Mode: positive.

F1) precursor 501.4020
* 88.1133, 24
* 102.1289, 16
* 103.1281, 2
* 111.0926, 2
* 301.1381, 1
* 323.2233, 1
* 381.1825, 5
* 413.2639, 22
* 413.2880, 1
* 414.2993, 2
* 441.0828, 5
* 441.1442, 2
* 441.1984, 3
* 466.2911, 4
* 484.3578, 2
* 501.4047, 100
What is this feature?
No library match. No confident formula. By mass alone: 111.0926 C6H11N2+, 102.1289 C6H16N+, 88.1133 C5H14N+. Elutes at 729 s.

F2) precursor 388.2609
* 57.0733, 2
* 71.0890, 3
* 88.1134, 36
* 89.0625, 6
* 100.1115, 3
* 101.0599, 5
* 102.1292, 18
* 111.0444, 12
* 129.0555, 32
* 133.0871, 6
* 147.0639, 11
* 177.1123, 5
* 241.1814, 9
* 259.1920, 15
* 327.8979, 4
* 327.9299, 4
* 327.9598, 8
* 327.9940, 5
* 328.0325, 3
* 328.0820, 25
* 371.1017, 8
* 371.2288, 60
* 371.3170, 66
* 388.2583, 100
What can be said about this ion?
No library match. No confident formula. By mass alone: 129.0555 C6H9O3+, 88.1134 C5H14N+. Elutes at 873 s.

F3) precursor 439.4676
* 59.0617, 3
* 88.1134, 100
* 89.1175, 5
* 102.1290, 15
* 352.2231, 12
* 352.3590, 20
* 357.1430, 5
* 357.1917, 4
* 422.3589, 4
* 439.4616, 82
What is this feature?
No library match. No confident formula. By mass alone: 102.1290 C6H16N+, 88.1134 C5H14N+. Elutes at 849 s.

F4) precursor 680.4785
* 439.2014, 4 "C26H32O4P+"
* 495.2638, 17 "C30H40O4P+ loss of C12H27N"
* 551.3264, 22 "C34H48O4P+ loss of C8H19N"
* 607.3871, 31
* 663.4524, 100 "C42H64O4P+ loss of NH3"
* 680.4734, 42
Annotation?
[M+NH4]+ of C42H63O4P, probably Tris(2,4-di-tert-butylphenyl)phosphate, CC(C)(C)c1ccc(OP(=O)(Oc2ccc(C(C)(C)C)cc2C(C)(C)C)Oc2ccc(C(C)(C)C)cc2C(C)(C)C)c(C(C)(C)C)c1. Likely class: Organic phosphoric acids and derivatives. Elutes at 923 s.
Possible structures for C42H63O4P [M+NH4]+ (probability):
- Tris(2,4-di-tert-butylphenyl)phosphate, CC(C)(C)c1ccc(OP(=O)(Oc2ccc(C(C)(C)C)cc2C(C)(C)C)Oc2ccc(C(C)(C)C)cc2C(C)(C)C)c(C(C)(C)C)c1, p=0.73
- tris(3,5-ditert-butylphenyl) phosphate, CC(C)(C)c1cc(OP(=O)(Oc2cc(C(C)(C)C)cc(C(C)(C)C)c2)Oc2cc(C(C)(C)C)cc(C(C)(C)C)c2)cc(C(C)(C)C)c1, p=0.04
- something else, p=0.23

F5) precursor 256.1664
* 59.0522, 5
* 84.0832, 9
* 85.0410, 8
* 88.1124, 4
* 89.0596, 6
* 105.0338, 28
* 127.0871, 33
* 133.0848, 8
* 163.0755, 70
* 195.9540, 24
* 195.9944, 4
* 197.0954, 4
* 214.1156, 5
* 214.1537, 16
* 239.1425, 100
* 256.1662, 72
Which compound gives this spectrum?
Tentative composition C12H22N3O3+. Elutes at 884 s.

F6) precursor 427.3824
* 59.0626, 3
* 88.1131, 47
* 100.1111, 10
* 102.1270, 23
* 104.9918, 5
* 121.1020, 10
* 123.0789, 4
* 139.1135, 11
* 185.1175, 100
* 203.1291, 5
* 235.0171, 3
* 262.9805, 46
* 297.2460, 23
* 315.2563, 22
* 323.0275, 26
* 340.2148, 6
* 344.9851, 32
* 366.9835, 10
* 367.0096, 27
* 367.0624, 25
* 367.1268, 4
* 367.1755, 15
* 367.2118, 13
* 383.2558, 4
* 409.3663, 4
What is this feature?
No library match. No confident formula. By mass alone: 121.1020 C9H13+, 102.1270 C6H16N+, 100.1111 C6H14N+, 88.1131 C5H14N+. Elutes at 1027 s.

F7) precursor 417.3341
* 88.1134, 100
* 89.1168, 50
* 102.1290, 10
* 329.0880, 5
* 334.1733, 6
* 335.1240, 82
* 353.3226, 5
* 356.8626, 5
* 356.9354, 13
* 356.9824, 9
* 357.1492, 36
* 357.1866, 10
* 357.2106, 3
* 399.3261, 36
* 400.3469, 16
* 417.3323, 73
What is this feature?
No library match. No confident formula. Neutral losses: H2O to 399.3261. By mass alone: 102.1290 C6H16N+, 88.1134 C5H14N+. Elutes at 790 s.

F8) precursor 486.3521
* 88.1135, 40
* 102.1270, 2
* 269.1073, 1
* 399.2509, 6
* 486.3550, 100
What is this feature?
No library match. Formula candidates: C25H48N3O6+ 0.10. By mass alone: 102.1270 C6H16N+, 88.1135 C5H14N+. Elutes at 801 s.

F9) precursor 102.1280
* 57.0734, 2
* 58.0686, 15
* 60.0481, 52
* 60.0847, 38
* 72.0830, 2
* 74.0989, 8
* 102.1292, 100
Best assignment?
Tentative composition C6H16N+. Much of the strong signal is not assigned to this ion. Elutes at 673 s.

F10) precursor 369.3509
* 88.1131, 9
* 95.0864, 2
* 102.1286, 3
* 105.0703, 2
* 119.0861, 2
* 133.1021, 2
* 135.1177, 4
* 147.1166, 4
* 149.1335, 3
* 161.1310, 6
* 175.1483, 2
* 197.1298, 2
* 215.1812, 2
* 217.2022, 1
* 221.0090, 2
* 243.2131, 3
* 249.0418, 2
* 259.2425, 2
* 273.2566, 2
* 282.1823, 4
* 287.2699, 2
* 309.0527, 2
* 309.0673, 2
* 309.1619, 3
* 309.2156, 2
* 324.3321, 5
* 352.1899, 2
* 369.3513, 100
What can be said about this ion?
Tentative composition C27H45+. Elutes at 1024 s.

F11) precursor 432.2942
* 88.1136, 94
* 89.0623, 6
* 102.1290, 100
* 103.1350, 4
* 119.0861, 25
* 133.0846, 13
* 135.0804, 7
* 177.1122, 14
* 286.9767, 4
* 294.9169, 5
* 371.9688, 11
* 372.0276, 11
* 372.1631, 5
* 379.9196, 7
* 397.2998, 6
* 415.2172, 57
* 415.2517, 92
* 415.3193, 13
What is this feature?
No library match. No confident formula. By mass alone: 119.0861 C9H11+, 102.1290 C6H16N+. Elutes at 768 s.

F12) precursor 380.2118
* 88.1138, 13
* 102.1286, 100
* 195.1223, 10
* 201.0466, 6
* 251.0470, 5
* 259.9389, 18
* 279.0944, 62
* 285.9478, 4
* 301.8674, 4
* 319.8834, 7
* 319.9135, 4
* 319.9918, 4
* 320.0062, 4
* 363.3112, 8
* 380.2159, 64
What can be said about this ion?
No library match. Formula candidates: C26H26N3+ 0.18. By mass alone: 102.1286 C6H16N+. Elutes at 878 s.

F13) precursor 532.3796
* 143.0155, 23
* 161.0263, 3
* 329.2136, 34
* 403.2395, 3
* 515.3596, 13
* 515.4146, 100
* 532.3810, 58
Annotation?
Tentative composition C28H54NO8+. Much of the strong signal is not assigned to this ion. Elutes at 730 s.

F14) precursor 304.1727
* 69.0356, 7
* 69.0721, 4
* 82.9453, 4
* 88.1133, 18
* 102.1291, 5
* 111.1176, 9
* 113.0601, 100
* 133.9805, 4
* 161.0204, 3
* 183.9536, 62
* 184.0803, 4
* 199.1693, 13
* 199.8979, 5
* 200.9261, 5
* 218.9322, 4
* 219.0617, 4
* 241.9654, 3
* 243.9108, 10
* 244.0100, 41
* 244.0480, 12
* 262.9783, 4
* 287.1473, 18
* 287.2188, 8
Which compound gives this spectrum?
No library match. No confident formula. Neutral losses: NH3 to 287.1473. By mass alone: 111.1176 C8H15+, 88.1133 C5H14N+. Elutes at 983 s.

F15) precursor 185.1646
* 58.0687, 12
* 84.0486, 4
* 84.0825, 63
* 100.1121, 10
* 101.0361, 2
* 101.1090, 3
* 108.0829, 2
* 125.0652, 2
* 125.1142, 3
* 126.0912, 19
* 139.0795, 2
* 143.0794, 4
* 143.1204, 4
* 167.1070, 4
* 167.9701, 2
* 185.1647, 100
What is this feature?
Tentative composition C10H21N2O+. This spectrum alone may not be enough to confirm it. Elutes at 985 s.

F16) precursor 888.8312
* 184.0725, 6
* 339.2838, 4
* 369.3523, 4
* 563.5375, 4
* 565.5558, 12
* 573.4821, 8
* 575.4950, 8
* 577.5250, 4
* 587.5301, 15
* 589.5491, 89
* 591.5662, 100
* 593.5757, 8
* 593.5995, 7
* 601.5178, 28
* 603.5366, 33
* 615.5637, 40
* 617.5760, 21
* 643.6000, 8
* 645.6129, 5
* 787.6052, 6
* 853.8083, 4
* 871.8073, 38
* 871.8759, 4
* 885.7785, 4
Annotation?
Ion formula C57H110NO5+; adduct and structure open. Elutes at 662 s.

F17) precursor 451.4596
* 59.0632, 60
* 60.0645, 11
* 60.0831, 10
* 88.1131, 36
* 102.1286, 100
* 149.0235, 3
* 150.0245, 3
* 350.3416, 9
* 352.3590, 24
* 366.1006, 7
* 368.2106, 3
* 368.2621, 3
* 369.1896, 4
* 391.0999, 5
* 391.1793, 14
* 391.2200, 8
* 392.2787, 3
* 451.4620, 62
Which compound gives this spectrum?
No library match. No confident formula. By mass alone: 102.1286 C6H16N+, 88.1131 C5H14N+. Elutes at 915 s.

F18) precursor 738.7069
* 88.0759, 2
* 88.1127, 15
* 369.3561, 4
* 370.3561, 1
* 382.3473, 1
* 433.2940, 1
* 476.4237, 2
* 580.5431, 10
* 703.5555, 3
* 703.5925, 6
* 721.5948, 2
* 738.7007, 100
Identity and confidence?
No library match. No confident formula. By mass alone: 88.1127 C5H14N+, 88.0759 C4H10NO+. Elutes at 659 s.

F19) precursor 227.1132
* 83.0623, 7
* 84.0791, 2
* 88.1134, 5
* 93.0470, 6
* 95.0628, 5
* 102.1291, 16
* 106.9654, 2
* 110.0719, 46 "C5H8N3+ histidine immonium"
* 122.0701, 5
* 126.0902, 8
* 140.1210, 3
* 142.0868, 3 "C7H12NO2+ loss of C2H3N3O"
* 143.0440, 2
* 152.0826, 3 "C7H10N3O+ loss of C2H5NO2"
* 156.0757, 28
* 164.0822, 9 "C8H10N3O+ loss of CH5NO2"
* 168.1014, 4
* 180.0708, 2
* 181.1087, 7 "C8H13N4O+ loss of CH2O2"
* 185.0920, 2
* 185.1650, 3
* 192.0738, 2
* 209.1025, 7 "C9H13N4O2+ loss of H2O"
* 210.0886, 34 "C9H12N3O3+ loss of NH3"
* 227.1148, 100 "C9H15N4O3+ (precursor)"
What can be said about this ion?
[M+H]+ of C9H14N4O3, probably Carnosine, NCCC(=O)NC(Cc1cnc[nH]1)C(=O)O. Likely class: Peptidomimetics. Elutes at 1071 s.
Possible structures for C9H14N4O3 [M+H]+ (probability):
- Carnosine, NCCC(=O)NC(Cc1cnc[nH]1)C(=O)O, p=0.72
- something else, p=0.28

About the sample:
Species: Rattus norvegicus
Material: plasma
Method: RP LC-QTOF
Study: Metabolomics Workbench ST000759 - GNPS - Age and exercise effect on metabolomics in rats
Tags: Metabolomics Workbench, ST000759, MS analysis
